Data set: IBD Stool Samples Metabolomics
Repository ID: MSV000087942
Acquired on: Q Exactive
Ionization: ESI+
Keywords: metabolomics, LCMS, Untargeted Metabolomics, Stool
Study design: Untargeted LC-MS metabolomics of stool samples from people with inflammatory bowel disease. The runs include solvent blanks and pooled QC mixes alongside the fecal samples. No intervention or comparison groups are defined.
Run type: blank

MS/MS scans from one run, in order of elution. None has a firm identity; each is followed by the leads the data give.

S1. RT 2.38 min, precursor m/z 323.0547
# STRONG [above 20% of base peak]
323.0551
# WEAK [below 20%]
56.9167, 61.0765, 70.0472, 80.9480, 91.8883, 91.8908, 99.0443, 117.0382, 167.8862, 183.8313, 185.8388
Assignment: Reads as inorganic or metal-containing ion. Estimated probability 0.65.

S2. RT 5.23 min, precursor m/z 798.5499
# STRONG [above 20% of base peak]
67.0546 [C5H7+], 538.5208 [C34H68NO3+], 539.5244
# WEAK [below 20%]
57.0704 [C4H9+], 60.0448 [C2H6NO+], 69.0702 [C5H9+], 81.0701 [C6H9+], 84.0446 [C4H6NO+], 91.8906, 95.0857 [C7H11+], 109.1015 [C8H13+], 308.2954 [C20H38NO+], 312.2901 [C19H38NO2+], 326.3061 [C20H40NO2+]
Assignment: C40H81NO12P+; most likely C40H80NO12P as [M+H]+. No structure assigned. Estimated probability 0.88.

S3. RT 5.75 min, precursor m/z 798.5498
# STRONG [above 20% of base peak]
81.0701 [C6H9+], 95.0856 [C7H11+], 538.5208 [C34H68NO3+], 539.5237
# WEAK [below 20%]
57.0704 [C4H9+], 60.0449 [C2H6NO+], 67.0546 [C5H7+], 69.0702 [C5H9+], 83.0856 [C6H11+], 109.1015 [C8H13+], 252.2687 [C17H34N+], 294.2793 [C19H36NO+], 312.2906 [C19H38NO2+], 326.3056 [C20H40NO2+]
Assignment: A weak lead: PI-Cer 34:0;O3, C40H80NO12P, [M+H]+. Estimated probability 0.51.

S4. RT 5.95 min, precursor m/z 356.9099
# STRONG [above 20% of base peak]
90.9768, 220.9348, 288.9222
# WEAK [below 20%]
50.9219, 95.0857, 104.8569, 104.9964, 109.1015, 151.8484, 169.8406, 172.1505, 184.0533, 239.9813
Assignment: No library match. No formula scored well. Low-mass fragments fit 109.1015 C8H13+, 95.0857 C7H11+.

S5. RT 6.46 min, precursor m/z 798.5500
# STRONG [above 20% of base peak]
95.0856 [C7H11+], 538.5206 [C34H68NO3+], 539.5247
# WEAK [below 20%]
60.0449 [C2H6NO+], 67.0547 [C5H7+], 81.0701 [C6H9+], 83.0858 [C6H11+], 84.0447 [C4H6NO+], 97.1016 [C7H13+], 109.1015 [C8H13+], 266.2849 [C18H36N+], 308.2960 [C20H38NO+], 326.3047, 520.5123
Assignment: A weak lead: PI-Cer 34:0;O3, C40H80NO12P, [M+H]+. Estimated probability 0.51.

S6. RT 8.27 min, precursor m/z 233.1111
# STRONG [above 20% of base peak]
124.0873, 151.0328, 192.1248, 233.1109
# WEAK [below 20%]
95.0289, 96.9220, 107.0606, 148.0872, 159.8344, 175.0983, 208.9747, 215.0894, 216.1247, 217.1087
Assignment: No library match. No formula scored well. Low-mass fragments fit 124.0873 C6H10N3+, 107.0606 C6H7N2+.
